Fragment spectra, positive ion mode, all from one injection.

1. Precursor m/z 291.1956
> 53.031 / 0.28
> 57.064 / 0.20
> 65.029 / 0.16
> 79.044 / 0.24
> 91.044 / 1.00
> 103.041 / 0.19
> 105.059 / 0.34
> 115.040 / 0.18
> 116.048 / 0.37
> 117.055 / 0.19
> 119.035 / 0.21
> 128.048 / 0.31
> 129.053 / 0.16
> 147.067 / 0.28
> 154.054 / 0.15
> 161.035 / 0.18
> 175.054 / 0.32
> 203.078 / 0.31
Ion formula probably C18H27O3+. A better scan would help confirm this. Much of the strong signal is not assigned to this ion. Retention time: 138 s.

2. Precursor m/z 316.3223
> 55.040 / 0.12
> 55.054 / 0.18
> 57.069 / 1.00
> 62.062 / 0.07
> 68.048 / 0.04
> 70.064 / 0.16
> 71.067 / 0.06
Tentatively 2-[2-hydroxyethyl(pentadecyl)amino]ethanol, CCCCCCCCCCCCCCCN(CCO)CCO or a related isomer (C19H41NO2, [M+H]+). Likely class: Organonitrogen compounds. Confidence 0.54. Retention time: 135 s.
Candidates for C19H41NO2 [M+H]+, with the chance of each: 2-[2-hydroxyethyl(pentadecyl)amino]ethanol, CCCCCCCCCCCCCCCN(CCO)CCO (0.54) | not listed (0.46)
Peaks: 70.064 C4H8N+ | 57.069 C4H9+ | 55.054 C4H7+

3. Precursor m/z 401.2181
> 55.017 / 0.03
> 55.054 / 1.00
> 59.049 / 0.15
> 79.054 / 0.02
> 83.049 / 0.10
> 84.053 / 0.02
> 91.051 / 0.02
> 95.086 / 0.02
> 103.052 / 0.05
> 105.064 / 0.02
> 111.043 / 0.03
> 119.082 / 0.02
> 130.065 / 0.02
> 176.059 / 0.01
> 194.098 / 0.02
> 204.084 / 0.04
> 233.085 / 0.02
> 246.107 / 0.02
Fragments with one fitting formula: 59.049 C3H7O+, 55.054 C4H7+. Retention time: 128 s.

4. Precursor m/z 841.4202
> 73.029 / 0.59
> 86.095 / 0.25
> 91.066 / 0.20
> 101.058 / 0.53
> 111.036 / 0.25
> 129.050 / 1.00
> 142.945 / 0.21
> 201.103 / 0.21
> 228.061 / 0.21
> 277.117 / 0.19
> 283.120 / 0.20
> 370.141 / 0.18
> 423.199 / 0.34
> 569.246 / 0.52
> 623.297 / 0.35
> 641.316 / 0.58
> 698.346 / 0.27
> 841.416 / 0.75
Fragments with one fitting formula: 86.095 C5H12N+, 73.029 C3H5O2+. Retention time: 132 s.

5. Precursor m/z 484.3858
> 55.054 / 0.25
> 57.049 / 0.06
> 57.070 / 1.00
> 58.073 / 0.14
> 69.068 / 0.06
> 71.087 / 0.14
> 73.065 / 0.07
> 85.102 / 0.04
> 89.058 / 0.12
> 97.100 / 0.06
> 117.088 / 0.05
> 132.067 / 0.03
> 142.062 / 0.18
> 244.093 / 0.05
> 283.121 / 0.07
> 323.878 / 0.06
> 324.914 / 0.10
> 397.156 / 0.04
C24H54NO8+; most likely C24H50O8 as [M+NH4]+. No structure assigned. Likely class: Organooxygen compounds. Confidence 0.75. Retention time: 139 s.
Candidates for C24H50O8 [M+NH4]+, with the chance of each: CCCCCCCCCCOCCOCCOCCOCCOCCOCCOCCO (0.44) | CC(C)CCCCCCCOCCOCCOCCOCCOCCOCCOCCO (0.05) | CCCCCCOCCOCCOCCOCCOCCOCCOCCOCCCC (0.03) | not listed (0.48)
Peaks: 97.100 C7H13+ | 89.058 C4H9O2+ | 73.065 C4H9O+ | 71.087 C5H11+ | 57.070 C4H9+ | 55.054 C4H7+

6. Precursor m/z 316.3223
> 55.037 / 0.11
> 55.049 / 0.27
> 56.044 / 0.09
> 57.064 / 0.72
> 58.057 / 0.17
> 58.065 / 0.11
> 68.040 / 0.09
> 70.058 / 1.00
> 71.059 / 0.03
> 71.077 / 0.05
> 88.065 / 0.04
Ion formula probably C19H42NO2+. A better scan would help confirm this. Much of the strong signal is not assigned to this ion. Retention time: 139 s.

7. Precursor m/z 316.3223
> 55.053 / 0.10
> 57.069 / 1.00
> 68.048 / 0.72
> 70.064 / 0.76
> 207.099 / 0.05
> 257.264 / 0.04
Tentatively 2-[2-hydroxyethyl(pentadecyl)amino]ethanol, CCCCCCCCCCCCCCCN(CCO)CCO or a related isomer (C19H41NO2, [M+H]+). Likely class: Organonitrogen compounds. Confidence 0.55. Retention time: 140 s.
Candidates for C19H41NO2 [M+H]+, with the chance of each: 2-[2-hydroxyethyl(pentadecyl)amino]ethanol, CCCCCCCCCCCCCCCN(CCO)CCO (0.55) | not listed (0.45)
Peaks: 70.064 C4H8N+ | 68.048 C4H6N+ | 57.069 C4H9+ | 55.053 C4H7+

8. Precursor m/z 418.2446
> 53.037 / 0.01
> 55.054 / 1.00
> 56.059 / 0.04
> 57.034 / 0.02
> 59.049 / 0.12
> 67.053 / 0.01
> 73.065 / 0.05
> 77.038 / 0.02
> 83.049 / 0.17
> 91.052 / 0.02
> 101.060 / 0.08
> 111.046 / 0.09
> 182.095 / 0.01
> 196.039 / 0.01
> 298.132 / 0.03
Ion formula probably C20H36NO8+. The call may need more than this one scan. Confidence 0.52. Retention time: 128 s.
Peaks: 101.060 C5H9O2+ | 83.049 C5H7O+ | 73.065 C4H9O+ | 59.049 C3H7O+ | 55.054 C4H7+

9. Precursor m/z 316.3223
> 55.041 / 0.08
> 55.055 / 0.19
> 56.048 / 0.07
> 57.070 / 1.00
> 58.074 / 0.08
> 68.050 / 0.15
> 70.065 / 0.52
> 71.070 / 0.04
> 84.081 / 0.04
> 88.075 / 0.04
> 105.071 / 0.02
Tentatively 2-[2-hydroxyethyl(pentadecyl)amino]ethanol, CCCCCCCCCCCCCCCN(CCO)CCO or a related isomer (C19H41NO2, [M+H]+). Likely class: Organonitrogen compounds. Confidence 0.56. Retention time: 137 s.
Candidates for C19H41NO2 [M+H]+, with the chance of each: 2-[2-hydroxyethyl(pentadecyl)amino]ethanol, CCCCCCCCCCCCCCCN(CCO)CCO (0.56) | not listed (0.44)
Peaks: 88.075 C4H10NO+ | 84.081 C5H10N+ | 70.065 C4H8N+ | 68.050 C4H6N+ | 57.070 C4H9+ | 56.048 C3H6N+ | 55.055 C4H7+

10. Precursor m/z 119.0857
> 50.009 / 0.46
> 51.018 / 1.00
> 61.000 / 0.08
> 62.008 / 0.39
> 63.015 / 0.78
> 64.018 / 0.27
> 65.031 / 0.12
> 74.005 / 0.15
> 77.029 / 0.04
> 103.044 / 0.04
Composition C9H11+; not identified further. Much of the strong signal is not assigned to this ion. Retention time: 126 s.

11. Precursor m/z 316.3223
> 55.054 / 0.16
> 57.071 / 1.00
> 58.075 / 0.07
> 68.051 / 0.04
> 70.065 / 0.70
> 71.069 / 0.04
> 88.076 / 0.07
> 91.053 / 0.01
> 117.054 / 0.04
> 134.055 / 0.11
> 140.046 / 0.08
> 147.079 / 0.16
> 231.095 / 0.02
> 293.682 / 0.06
Tentatively 2-[2-hydroxyethyl(pentadecyl)amino]ethanol, CCCCCCCCCCCCCCCN(CCO)CCO or a related isomer (C19H41NO2, [M+H]+). Likely class: Organonitrogen compounds. Confidence 0.54. Retention time: 134 s.
Candidates for C19H41NO2 [M+H]+, with the chance of each: 2-[2-hydroxyethyl(pentadecyl)amino]ethanol, CCCCCCCCCCCCCCCN(CCO)CCO (0.54) | not listed (0.46)
Peaks: 88.076 C4H10NO+ | 70.065 C4H8N+ | 57.071 C4H9+ | 55.054 C4H7+

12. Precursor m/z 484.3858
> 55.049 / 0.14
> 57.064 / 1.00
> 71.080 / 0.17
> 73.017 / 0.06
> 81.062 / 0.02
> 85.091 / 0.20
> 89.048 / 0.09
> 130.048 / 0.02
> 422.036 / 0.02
Ion formula probably C24H54NO8+. A better scan would help confirm this. Much of the strong signal is not assigned to this ion. Retention time: 139 s.

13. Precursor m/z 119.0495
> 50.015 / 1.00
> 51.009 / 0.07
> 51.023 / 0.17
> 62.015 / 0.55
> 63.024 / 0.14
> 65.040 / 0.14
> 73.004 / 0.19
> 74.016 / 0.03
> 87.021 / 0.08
C8H7O+; most likely C8H6O as [M+H]+. No structure assigned. Confidence 0.89. Retention time: 132 s.
Peaks: 63.024 C5H3+ | 51.023 C4H3+

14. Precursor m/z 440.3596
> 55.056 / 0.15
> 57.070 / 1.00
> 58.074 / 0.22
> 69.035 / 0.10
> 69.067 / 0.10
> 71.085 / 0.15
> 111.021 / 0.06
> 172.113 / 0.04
C22H50NO7+; most likely C22H46O7 as [M+NH4]+. No structure assigned. Likely class: Organooxygen compounds. Confidence 0.82. Retention time: 140 s.
Candidates for C22H46O7 [M+NH4]+, with the chance of each: CCCCCCCCCCOCCOCCOCCOCCOCCOCCO (0.50) | not listed (0.50)
Peaks: 71.085 C5H11+ | 57.070 C4H9+

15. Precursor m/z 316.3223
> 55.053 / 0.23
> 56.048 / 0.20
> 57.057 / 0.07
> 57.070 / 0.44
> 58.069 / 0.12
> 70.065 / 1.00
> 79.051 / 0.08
Tentatively 2-[2-hydroxyethyl(pentadecyl)amino]ethanol, CCCCCCCCCCCCCCCN(CCO)CCO or a related isomer (C19H41NO2, [M+H]+). Likely class: Organonitrogen compounds. Confidence 0.54. Retention time: 139 s.
Candidates for C19H41NO2 [M+H]+, with the chance of each: 2-[2-hydroxyethyl(pentadecyl)amino]ethanol, CCCCCCCCCCCCCCCN(CCO)CCO (0.54) | not listed (0.46)
Peaks: 70.065 C4H8N+ | 57.070 C4H9+ | 56.048 C3H6N+ | 55.053 C4H7+

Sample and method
Source: Antarctic bacteria
Acquired on: Agilent QTOF
Preparation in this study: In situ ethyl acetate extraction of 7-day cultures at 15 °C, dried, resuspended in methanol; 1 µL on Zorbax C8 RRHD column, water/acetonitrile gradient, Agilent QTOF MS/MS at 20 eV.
Medium: ES
Dataset: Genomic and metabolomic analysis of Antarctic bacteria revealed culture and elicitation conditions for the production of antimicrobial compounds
